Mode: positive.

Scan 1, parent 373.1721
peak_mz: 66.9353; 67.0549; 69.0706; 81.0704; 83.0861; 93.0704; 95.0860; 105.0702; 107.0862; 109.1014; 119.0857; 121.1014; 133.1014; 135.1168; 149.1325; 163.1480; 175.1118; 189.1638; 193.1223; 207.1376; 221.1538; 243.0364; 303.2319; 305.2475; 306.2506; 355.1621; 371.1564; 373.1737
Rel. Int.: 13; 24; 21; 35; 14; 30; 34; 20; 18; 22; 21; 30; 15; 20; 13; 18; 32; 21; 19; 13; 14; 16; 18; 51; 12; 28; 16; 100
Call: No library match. No formula scored well. Mass differences fit H2O to 355.1621. Fragments with one fitting formula: 163.1480 C12H19+, 149.1325 C11H17+, 135.1168 C10H15+, 133.1014 C10H13+, 121.1014 C9H13+, 119.0857 C9H11+, 109.1014 C8H13+, 107.0862 C8H11+, 105.0702 C8H9+, 95.0860 C7H11+, 93.0704 C7H9+, 83.0861 C6H11+, 81.0704 C6H9+, 69.0706 C5H9+, 67.0549 C5H7+. Retention time: 33.4 min.

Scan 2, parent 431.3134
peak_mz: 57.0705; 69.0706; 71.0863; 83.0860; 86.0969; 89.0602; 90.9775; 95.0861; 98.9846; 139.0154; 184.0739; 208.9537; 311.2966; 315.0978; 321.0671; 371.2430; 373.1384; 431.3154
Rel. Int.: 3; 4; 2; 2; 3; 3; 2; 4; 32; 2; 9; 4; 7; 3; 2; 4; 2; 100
assignment: C4H9+; C5H9+; C5H11+; C6H11+; -; -; -; C7H11+; -; -; C9H12O4+•; -; -; -; -; -; -; C25H44NaO4+ (precursor)
Call: Tentatively the lipid MG 22:3 (C25H44O4, [M+Na]+). Another ion of the same compound would help confirm this. Retention time: 33.4 min.

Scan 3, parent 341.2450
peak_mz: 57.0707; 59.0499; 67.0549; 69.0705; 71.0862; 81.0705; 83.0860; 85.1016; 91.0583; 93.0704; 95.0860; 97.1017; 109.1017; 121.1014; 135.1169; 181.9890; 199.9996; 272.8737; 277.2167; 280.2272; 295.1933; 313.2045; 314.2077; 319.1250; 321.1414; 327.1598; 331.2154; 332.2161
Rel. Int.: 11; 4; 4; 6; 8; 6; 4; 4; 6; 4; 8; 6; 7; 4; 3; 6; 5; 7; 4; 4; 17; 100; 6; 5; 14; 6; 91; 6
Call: Ion formula C21H34NaO2+; adduct and structure open. Another ion of the same compound would help confirm this. Much of the strong signal is not assigned to this ion. Retention time: 33.4 min.

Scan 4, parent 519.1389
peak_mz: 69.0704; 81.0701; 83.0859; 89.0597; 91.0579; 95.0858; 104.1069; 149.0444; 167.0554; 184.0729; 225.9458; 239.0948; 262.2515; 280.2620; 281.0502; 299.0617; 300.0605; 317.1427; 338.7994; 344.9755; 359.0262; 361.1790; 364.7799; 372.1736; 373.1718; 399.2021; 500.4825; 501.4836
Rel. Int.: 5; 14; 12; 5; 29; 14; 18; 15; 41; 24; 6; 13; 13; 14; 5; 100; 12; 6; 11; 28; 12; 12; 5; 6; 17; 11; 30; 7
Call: Likely metal adduct ion. Retention time: 33.4 min.

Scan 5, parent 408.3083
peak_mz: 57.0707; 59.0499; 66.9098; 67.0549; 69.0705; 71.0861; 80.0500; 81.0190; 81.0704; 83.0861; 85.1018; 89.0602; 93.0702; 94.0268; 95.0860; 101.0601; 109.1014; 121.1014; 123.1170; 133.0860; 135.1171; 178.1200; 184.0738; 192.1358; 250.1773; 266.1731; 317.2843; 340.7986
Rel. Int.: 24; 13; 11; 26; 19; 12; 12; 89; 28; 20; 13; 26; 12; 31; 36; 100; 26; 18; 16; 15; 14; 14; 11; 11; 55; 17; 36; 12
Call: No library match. No formula scored well. Fragments with one fitting formula: 135.1171 C10H15+, 133.0860 C6H13O3+, 123.1170 C9H15+, 121.1014 C9H13+, 109.1014 C8H13+, 101.0601 C5H9O2+, 95.0860 C7H11+, 93.0702 C7H9+, 89.0602 C4H9O2+, 85.1018 C6H13+, 83.0861 C6H11+, 81.0704 C6H9+, 80.0500 C5H6N+, 71.0861 C5H11+, 69.0705 C5H9+, 67.0549 C5H7+, 59.0499 C3H7O+. Often a marker: 89.0602 (polyethylene glycol unit); isomers are possible. Retention time: 33.4 min.

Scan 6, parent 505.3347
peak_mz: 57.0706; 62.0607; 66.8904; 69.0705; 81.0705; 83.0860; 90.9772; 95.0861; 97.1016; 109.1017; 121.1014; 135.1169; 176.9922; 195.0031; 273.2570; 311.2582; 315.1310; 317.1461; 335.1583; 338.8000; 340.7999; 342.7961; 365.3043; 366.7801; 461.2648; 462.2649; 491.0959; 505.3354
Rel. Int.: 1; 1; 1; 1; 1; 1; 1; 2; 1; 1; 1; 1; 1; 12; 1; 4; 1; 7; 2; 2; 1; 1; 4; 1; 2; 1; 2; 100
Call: Ion formula probably C24H50NaO9+. Another ion of the same compound would help confirm this. Retention time: 33.4 min.

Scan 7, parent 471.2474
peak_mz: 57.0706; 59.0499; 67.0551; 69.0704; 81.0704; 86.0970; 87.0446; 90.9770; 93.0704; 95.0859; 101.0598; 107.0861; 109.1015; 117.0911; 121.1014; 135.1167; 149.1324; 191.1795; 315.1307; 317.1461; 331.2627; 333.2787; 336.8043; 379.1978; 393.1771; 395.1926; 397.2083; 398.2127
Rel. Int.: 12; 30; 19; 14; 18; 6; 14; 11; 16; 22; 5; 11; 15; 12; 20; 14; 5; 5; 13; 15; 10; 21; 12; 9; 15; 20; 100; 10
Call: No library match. No formula scored well. Fragments with one fitting formula: 149.1324 C11H17+, 135.1167 C10H15+, 121.1014 C9H13+, 117.0911 C6H13O2+, 109.1015 C8H13+, 107.0861 C8H11+, 101.0598 C5H9O2+, 95.0859 C7H11+, 93.0704 C7H9+, 87.0446 C4H7O2+, 86.0970 C5H12N+, 81.0704 C6H9+, 69.0704 C5H9+, 59.0499 C3H7O+, 57.0706 C4H9+. Retention time: 33.4 min.

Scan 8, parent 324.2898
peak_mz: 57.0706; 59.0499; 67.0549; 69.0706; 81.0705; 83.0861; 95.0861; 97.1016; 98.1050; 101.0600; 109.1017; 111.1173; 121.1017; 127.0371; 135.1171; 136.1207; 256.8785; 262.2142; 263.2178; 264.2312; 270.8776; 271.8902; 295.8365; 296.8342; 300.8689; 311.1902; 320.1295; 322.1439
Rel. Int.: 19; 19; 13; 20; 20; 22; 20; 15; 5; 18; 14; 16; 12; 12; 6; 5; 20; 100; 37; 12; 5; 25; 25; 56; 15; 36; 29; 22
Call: Ion formula probably C20H38NO2+. Retention time: 33.5 min.

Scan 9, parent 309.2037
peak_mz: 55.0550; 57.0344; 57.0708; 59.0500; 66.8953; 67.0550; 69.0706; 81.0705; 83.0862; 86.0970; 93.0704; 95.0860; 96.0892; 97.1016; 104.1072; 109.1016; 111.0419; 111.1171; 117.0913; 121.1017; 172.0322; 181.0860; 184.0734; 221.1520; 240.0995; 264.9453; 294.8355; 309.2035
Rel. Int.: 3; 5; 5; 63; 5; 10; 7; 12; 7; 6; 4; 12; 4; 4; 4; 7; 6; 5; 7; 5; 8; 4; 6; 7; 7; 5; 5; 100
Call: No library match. No formula scored well. Fragments with one fitting formula: 117.0913 C6H13O2+, 111.1171 C8H15+, 109.1016 C8H13+, 104.1072 C5H14NO+, 97.1016 C7H13+, 95.0860 C7H11+, 93.0704 C7H9+, 86.0970 C5H12N+, 83.0862 C6H11+, 81.0705 C6H9+, 69.0706 C5H9+, 67.0550 C5H7+. Retention time: 33.5 min.

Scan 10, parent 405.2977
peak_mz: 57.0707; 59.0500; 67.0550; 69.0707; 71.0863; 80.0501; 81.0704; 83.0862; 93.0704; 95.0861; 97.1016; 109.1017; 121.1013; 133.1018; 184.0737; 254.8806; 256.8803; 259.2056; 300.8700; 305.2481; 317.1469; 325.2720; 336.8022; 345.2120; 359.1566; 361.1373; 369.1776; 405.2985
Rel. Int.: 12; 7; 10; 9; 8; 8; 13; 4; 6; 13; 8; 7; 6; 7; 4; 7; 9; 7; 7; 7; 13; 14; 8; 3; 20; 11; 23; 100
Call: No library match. No formula scored well. Fragments with one fitting formula: 133.1018 C10H13+, 121.1013 C9H13+, 109.1017 C8H13+, 97.1016 C7H13+, 95.0861 C7H11+, 93.0704 C7H9+, 83.0862 C6H11+, 81.0704 C6H9+, 80.0501 C5H6N+, 71.0863 C5H11+, 69.0707 C5H9+, 67.0550 C5H7+. Retention time: 33.5 min.

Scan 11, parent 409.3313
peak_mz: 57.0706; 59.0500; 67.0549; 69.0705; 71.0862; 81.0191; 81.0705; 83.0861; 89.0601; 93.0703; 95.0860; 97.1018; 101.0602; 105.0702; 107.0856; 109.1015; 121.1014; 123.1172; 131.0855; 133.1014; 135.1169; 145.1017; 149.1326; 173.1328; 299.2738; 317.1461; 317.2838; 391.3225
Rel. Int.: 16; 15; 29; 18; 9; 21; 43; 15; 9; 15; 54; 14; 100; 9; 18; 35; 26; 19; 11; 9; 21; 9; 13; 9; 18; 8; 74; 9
assignment: C4H9+; C3H7O+; C5H7+; C5H9+; C5H11+; CH5O4+; C6H9+; C6H11+; -; C7H9+; C7H11+; C7H13+; C5H9O2+; C8H9+; C8H11+; C8H13+; C9H13+; C9H15+; C10H11+; C10H13+; C10H15+; C11H13+; C11H17+; C13H17+; C22H35+; -; C22H37O+; C25H43O3+
Call: C25H45O4+; most likely C25H44O4 as [M+H]+. No structure assigned. Retention time: 33.5 min.

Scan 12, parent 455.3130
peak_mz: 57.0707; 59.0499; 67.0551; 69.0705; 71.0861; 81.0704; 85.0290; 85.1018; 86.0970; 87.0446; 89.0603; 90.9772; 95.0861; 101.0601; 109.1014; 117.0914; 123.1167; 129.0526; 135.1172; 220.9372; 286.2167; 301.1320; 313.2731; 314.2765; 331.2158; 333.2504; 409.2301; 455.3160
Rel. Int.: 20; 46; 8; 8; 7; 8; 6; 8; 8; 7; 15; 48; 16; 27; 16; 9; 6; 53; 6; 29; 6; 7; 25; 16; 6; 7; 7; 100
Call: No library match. No formula scored well. Fragments with one fitting formula: 135.1172 C10H15+, 123.1167 C9H15+, 117.0914 C6H13O2+, 109.1014 C8H13+, 101.0601 C5H9O2+, 95.0861 C7H11+, 89.0603 C4H9O2+, 87.0446 C4H7O2+, 86.0970 C5H12N+, 85.1018 C6H13+, 85.0290 C4H5O2+, 81.0704 C6H9+, 71.0861 C5H11+, 69.0705 C5H9+. Often a marker: 89.0603 (polyethylene glycol unit); isomers are possible. Retention time: 33.5 min.

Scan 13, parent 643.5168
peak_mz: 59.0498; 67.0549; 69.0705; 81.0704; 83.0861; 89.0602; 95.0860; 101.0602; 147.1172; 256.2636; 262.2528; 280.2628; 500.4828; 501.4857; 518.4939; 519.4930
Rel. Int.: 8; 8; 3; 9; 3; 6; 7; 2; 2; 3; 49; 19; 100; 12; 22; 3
assignment: C3H7O+; C5H7+; -; C6H9+; -; -; C7H11+; -; -; -; C18H32N+; -; C34H62NO+; -; C34H64NO2+; -
Call: Tentatively CCCCCCCCCC=CCCC=CC(O)C(COP(=O)(O)CCN)NC(=O)CCCCCCCCCCCCCCC or a related isomer (C36H71N2O5P, [M+H]+). Likely class: Sphingolipids. Retention time: 33.5 min.
Candidates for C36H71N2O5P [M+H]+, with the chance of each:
CCCCCCCCCC=CCCC=CC(O)C(COP(=O)(O)CCN)NC(=O)CCCCCCCCCCCCCCC, p=0.38
none of these, p=0.62

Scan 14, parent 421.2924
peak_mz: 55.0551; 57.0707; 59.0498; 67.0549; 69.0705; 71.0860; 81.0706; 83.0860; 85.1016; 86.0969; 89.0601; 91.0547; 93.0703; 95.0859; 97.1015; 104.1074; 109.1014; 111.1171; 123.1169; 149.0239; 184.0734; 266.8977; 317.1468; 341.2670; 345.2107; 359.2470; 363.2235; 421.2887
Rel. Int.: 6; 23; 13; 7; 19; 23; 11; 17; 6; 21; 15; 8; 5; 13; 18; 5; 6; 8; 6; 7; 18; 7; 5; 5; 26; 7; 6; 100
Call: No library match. No formula scored well. Fragments with one fitting formula: 123.1169 C9H15+, 111.1171 C8H15+, 109.1014 C8H13+, 104.1074 C5H14NO+, 97.1015 C7H13+, 95.0859 C7H11+, 93.0703 C7H9+, 91.0547 C7H7+, 89.0601 C4H9O2+, 86.0969 C5H12N+, 85.1016 C6H13+, 83.0860 C6H11+, 81.0706 C6H9+, 71.0860 C5H11+, 69.0705 C5H9+, 67.0549 C5H7+, 59.0498 C3H7O+. Often a marker: 104.1074 (choline), 91.0547 (benzyl or tropylium), 89.0601 (polyethylene glycol unit); isomers are possible. Retention time: 33.5 min.

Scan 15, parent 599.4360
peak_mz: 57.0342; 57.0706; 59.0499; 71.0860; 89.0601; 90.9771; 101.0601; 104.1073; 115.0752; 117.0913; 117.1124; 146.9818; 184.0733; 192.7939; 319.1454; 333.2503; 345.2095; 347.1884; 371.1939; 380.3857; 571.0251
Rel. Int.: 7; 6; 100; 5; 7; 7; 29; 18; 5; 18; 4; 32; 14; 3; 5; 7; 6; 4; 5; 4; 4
assignment: C3H5O+; C4H9+; C3H7O+; C5H11+; C4H9O2+; -; C5H9O2+; -; C6H11O2+; C6H13O2+; -; -; C9H12O4+•; -; -; -; -; -; -; -; -
Call: C30H63O11+; most likely C30H62O11 as [M+H]+. No structure assigned. Likely class: Organooxygen compounds. Retention time: 33.5 min.
Candidates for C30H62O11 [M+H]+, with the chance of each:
PPG (10), CC(O)COC(C)COC(C)COC(C)COC(C)COC(C)COC(C)COC(C)COC(C)COC(C)CO, p=0.24
none of these, p=0.76

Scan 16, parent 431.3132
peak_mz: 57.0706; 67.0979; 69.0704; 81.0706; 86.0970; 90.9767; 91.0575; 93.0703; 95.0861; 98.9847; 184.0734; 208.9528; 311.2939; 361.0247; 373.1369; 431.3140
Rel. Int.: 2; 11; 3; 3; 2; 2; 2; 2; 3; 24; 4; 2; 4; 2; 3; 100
assignment: C4H9+; -; C5H9+; C6H9+; -; -; -; C7H9+; C7H11+; -; C9H12O4+•; -; -; -; -; C25H44NaO4+ (precursor)
Call: Tentatively the lipid MG 22:3 (C25H44O4, [M+Na]+). Another ion of the same compound would help confirm this. Retention time: 33.5 min.

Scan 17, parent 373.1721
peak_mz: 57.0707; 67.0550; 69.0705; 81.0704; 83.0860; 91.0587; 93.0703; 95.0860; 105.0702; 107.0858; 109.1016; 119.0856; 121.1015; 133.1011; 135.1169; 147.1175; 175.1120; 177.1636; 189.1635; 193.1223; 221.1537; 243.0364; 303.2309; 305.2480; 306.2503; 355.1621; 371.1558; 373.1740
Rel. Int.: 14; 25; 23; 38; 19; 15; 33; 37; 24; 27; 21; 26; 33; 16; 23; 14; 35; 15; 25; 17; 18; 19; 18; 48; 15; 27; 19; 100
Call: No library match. No formula scored well. Mass differences fit H2O to 355.1621. Fragments with one fitting formula: 147.1175 C11H15+, 135.1169 C10H15+, 133.1011 C10H13+, 121.1015 C9H13+, 119.0856 C9H11+, 109.1016 C8H13+, 107.0858 C8H11+, 105.0702 C8H9+, 95.0860 C7H11+, 93.0703 C7H9+, 83.0860 C6H11+, 81.0704 C6H9+, 69.0705 C5H9+, 67.0550 C5H7+. Retention time: 33.5 min.

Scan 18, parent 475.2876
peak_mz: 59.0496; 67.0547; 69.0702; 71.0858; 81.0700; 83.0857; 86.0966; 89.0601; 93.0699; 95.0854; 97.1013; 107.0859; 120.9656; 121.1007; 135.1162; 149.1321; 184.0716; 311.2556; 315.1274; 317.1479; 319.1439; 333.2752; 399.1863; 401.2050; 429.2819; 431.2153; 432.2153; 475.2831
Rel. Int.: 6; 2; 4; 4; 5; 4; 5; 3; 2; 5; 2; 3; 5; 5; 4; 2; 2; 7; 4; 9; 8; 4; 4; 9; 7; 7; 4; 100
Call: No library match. No formula scored well. Fragments with one fitting formula: 107.0859 C8H11+, 97.1013 C7H13+, 95.0854 C7H11+, 93.0699 C7H9+, 89.0601 C4H9O2+, 86.0966 C5H12N+, 83.0857 C6H11+, 81.0700 C6H9+, 71.0858 C5H11+, 69.0702 C5H9+, 67.0547 C5H7+, 59.0496 C3H7O+. Often a marker: 89.0601 (polyethylene glycol unit); isomers are possible. Retention time: 33.5 min.

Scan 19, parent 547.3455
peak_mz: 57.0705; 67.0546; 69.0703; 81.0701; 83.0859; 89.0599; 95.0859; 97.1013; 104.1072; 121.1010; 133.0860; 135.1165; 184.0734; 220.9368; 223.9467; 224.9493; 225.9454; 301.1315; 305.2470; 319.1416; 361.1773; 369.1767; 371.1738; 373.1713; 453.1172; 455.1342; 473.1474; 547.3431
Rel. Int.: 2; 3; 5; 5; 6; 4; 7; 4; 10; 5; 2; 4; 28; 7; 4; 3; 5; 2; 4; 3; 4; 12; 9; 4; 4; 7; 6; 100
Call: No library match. No formula scored well. Fragments with one fitting formula: 133.0860 C6H13O3+, 121.1010 C9H13+, 104.1072 C5H14NO+, 97.1013 C7H13+, 95.0859 C7H11+, 89.0599 C4H9O2+, 83.0859 C6H11+, 81.0701 C6H9+, 69.0703 C5H9+, 67.0546 C5H7+, 57.0705 C4H9+. Often a marker: 104.1072 (choline); isomers are possible. Retention time: 33.5 min.

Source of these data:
Sample origin: Bathymodiolus azoricus
MS platform: Q Exactive
Preparation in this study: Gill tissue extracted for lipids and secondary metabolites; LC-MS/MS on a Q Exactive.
Sample metadata: material: gill tissue
Data set: Bathymodiolus comp
Accession: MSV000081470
